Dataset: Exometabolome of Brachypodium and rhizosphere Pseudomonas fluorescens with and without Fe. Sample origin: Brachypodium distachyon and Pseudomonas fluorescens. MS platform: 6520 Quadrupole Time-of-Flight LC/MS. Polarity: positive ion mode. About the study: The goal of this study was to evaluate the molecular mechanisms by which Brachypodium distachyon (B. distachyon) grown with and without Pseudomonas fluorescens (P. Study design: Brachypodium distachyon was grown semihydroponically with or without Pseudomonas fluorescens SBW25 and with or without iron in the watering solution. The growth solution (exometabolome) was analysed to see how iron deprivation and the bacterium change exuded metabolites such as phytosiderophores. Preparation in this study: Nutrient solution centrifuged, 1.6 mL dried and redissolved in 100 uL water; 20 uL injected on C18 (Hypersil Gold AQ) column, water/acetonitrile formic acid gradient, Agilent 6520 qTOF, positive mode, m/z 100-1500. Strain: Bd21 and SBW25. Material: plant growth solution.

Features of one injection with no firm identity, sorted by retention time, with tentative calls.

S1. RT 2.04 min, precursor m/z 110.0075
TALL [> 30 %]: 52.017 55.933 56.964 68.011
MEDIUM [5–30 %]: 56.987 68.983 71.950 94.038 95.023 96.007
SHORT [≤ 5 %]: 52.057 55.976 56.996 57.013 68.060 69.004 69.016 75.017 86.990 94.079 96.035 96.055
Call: Likely inorganic or metal-containing ion. This scan alone may not settle the call.

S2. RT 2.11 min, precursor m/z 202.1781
TALL [> 30 %]: 62.059 [C2H8NO+] 102.091 [C5H12NO+] 202.179 [C11H24NO2+ (precursor)]
MEDIUM [5–30 %]: 56.048 [C3H6N+] 56.964 57.072 70.065 [C4H8N+] 71.067 72.959 83.015 83.084 [C6H11+] 84.082 96.996 100.076 [C5H10NO+] 102.134 111.978 123.115 [C9H15+] 125.123 160.905 176.901
SHORT [≤ 5 %]: 62.093 88.073 101.007 103.034 103.092 112.073 162.061 170.024 173.057 176.875
Call: Likely 4-Hydroxy-1-(2-hydroxyethyl)-2,2,6,6-tetramethylpiperidine, CC1(C)CC(O)CC(C)(C)N1CCO (C11H23NO2, [M+H]+). This scan alone may not settle the call.
Structure candidates for C11H23NO2 [M+H]+, most likely first: 4-Hydroxy-1-(2-hydroxyethyl)-2,2,6,6-tetramethylpiperidine, CC1(C)CC(O)CC(C)(C)N1CCO 0.77; none of these 0.23

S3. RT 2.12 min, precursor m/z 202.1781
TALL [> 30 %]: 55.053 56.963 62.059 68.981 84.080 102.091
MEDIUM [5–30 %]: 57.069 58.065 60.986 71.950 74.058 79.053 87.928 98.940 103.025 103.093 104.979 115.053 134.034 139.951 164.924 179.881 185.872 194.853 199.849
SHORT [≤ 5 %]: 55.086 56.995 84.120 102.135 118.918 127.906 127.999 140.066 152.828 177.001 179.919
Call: Ion formula probably C11H24NO2+. Some main peaks are unassigned, so the spectrum may be mixed.

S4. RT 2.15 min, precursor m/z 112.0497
TALL [> 30 %]: 52.018 [C3H2N+] 56.963
MEDIUM [5–30 %]: 65.037 68.024 94.040 [C4H4N3+]
SHORT [≤ 5 %]: 52.049 56.995 57.013 65.064 68.057
Call: [M+H]+ of C4H5N3O; best candidate, uncertain: Cytosine, N=c1ccnc(O)[nH]1.
Structure candidates for C4H5N3O [M+H]+, most likely first: Cytosine, N=c1ccnc(O)[nH]1 0.55; Isocytosine, Nc1nc(=O)cc[nH]1 0.08; none of these 0.37

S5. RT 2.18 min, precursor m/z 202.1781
TALL [> 30 %]: 62.059 [C2H8NO+] 102.090 [C5H12NO+]
MEDIUM [5–30 %]: 57.069 [C4H9+] 59.048 [C3H7O+] 68.981 80.050 [C5H6N+] 82.012 85.063 [C5H9O+] 105.016 109.013 118.031 120.033 123.116 [C9H15+] 136.923 143.015 144.041 147.982 159.065 159.089 160.924 164.015 167.019 176.897 202.179 [C11H24NO2+ (precursor)]
SHORT [≤ 5 %]: 58.077 62.093 68.047 85.102 102.119 112.891 125.119 144.090 176.203 176.979 178.144 194.909
Call: Likely 4-Hydroxy-1-(2-hydroxyethyl)-2,2,6,6-tetramethylpiperidine, CC1(C)CC(O)CC(C)(C)N1CCO (C11H23NO2, [M+H]+).
Structure candidates for C11H23NO2 [M+H]+, most likely first: 4-Hydroxy-1-(2-hydroxyethyl)-2,2,6,6-tetramethylpiperidine, CC1(C)CC(O)CC(C)(C)N1CCO 0.83; none of these 0.17

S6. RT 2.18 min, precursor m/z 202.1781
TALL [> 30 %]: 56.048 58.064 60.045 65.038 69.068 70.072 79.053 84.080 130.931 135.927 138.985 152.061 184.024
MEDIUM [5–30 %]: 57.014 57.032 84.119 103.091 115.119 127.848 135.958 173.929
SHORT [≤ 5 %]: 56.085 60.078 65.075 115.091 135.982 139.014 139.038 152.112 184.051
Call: C11H24NO2+; most likely C11H23NO2 as [M+H]+. No structure assigned. Some main peaks are unassigned, so the spectrum may be mixed.

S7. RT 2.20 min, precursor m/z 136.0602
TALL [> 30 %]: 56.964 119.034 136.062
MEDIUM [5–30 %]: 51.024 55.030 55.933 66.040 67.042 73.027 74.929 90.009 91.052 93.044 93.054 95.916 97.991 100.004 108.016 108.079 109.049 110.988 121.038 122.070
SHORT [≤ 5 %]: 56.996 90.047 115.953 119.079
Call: Ion formula probably C5H6N5+. Some main peaks are unassigned, so the spectrum may be mixed.

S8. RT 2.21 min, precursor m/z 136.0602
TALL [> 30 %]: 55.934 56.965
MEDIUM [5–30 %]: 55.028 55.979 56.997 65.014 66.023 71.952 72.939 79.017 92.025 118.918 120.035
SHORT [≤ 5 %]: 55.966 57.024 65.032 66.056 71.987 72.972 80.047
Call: Ion formula C5H6N5+; adduct and structure open. This scan alone may not settle the call. Some main peaks are unassigned, so the spectrum may be mixed.

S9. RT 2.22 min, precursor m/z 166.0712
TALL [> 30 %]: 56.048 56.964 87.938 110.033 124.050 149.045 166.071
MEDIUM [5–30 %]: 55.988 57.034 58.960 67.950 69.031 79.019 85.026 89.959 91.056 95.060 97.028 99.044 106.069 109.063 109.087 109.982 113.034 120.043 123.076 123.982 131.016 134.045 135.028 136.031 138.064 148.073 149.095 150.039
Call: C6H8N5O+; most likely C6H7N5O as [M+H]+. No structure assigned. Some main peaks are unassigned, so the spectrum may be mixed.

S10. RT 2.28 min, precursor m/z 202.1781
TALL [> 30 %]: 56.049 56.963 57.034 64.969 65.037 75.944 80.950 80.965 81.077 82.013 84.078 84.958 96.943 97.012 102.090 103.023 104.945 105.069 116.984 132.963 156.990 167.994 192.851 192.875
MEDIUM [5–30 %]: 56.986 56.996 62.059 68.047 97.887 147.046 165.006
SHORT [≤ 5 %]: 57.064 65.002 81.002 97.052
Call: Ion formula probably C11H24NO2+. Some main peaks are unassigned, so the spectrum may be mixed.

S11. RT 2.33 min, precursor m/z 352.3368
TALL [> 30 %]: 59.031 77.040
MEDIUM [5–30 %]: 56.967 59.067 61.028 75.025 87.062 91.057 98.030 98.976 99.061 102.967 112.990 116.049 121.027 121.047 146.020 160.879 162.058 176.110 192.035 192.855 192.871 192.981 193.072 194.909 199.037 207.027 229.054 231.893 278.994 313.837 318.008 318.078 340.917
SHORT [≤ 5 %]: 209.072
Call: Low-mass fragments fit 116.049 C8H6N+, 61.028 C2H5O2+.

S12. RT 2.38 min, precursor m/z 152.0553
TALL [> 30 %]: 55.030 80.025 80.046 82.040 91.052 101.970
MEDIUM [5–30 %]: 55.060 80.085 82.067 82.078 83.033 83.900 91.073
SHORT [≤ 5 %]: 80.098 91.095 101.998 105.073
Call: Ion formula C5H6N5O+; adduct and structure open. Some main peaks are unassigned, so the spectrum may be mixed.

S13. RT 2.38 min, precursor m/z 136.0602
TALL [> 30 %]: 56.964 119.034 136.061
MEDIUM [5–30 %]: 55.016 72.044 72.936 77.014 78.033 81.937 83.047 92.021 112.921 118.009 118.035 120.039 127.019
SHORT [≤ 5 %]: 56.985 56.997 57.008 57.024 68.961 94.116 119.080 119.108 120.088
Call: Ion formula probably C5H6N5+.

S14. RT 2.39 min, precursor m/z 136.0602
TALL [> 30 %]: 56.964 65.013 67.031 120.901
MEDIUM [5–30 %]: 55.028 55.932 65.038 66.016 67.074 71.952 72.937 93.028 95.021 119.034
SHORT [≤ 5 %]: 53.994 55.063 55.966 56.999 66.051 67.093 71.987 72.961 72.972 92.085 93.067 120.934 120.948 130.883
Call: Ion formula probably C5H6N5+. Some main peaks are unassigned, so the spectrum may be mixed.

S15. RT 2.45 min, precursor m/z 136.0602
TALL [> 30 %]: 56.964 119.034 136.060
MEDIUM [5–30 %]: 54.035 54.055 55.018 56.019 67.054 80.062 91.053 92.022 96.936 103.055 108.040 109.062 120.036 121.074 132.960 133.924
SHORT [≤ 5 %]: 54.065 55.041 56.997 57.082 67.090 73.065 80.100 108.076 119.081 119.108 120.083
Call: Ion formula probably C5H6N5+.

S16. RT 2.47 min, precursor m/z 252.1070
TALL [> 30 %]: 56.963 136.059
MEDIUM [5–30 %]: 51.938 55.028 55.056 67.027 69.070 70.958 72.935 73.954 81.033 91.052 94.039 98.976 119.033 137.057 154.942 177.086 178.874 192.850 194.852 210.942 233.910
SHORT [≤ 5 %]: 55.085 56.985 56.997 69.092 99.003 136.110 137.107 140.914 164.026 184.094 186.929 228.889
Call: C10H14N5O3+; most likely C10H13N5O3 as [M+H]+. No structure assigned. Some main peaks are unassigned, so the spectrum may be mixed.
